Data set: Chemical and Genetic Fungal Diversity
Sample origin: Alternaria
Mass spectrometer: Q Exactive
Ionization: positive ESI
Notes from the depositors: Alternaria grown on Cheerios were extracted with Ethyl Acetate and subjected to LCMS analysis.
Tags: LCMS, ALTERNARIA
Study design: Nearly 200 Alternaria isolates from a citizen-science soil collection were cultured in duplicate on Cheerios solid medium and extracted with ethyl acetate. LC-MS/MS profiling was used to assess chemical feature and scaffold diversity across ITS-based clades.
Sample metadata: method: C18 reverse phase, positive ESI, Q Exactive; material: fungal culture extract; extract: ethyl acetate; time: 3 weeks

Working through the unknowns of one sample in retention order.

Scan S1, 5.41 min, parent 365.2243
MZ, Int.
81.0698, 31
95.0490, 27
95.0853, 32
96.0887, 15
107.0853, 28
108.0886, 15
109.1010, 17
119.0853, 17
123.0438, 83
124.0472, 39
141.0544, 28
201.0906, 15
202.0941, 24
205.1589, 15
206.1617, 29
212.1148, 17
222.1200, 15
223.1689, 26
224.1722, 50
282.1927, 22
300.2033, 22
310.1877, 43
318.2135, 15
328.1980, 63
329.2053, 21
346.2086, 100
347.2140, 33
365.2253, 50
Low-mass fragments fit 141.0544 C7H9O3+, 123.0438 C7H7O2+, 119.0853 C9H11+, 109.1010 C8H13+, 107.0853 C8H11+, 95.0853 C7H11+, 95.0490 C6H7O+, 81.0698 C6H9+. No confident formula. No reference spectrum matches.

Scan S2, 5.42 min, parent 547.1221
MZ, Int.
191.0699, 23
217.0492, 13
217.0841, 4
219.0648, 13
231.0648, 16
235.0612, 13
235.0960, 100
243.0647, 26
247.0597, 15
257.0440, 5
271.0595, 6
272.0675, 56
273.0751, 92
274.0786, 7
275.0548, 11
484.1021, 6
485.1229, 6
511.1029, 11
Ion formula probably C29H23O11+. Estimated probability 0.59.
Annotated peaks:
  511.1029 C29H19O9+ (loss of 2 H2O)
  485.1229 C28H21O8+ (loss of CH2O3)
  275.0548 C14H11O6+
  273.0751 C15H13O5+
  272.0675 C15H12O5+•
  271.0595 C15H11O5+
  257.0440 C14H9O5+
  247.0597 C13H11O5+
  243.0647 C14H11O4+
  235.0960 C13H15O4+
  231.0648 C13H11O4+
  219.0648 C12H11O4+
  217.0492 C12H9O4+
  191.0699 C11H11O3+

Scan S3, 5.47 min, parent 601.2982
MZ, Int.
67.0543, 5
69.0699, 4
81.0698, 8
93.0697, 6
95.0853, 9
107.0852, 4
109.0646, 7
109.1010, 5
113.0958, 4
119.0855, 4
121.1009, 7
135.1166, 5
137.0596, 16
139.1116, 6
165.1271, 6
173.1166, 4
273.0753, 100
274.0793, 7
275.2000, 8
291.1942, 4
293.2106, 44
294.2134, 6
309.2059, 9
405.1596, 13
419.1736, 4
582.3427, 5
Low-mass fragments fit 165.1271 C11H17O+, 139.1116 C9H15O+, 137.0596 C8H9O2+, 109.1010 C8H13+, 109.0646 C7H9O+, 95.0853 C7H11+, 93.0697 C7H9+, 81.0698 C6H9+, 67.0543 C5H7+. No confident formula. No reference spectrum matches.
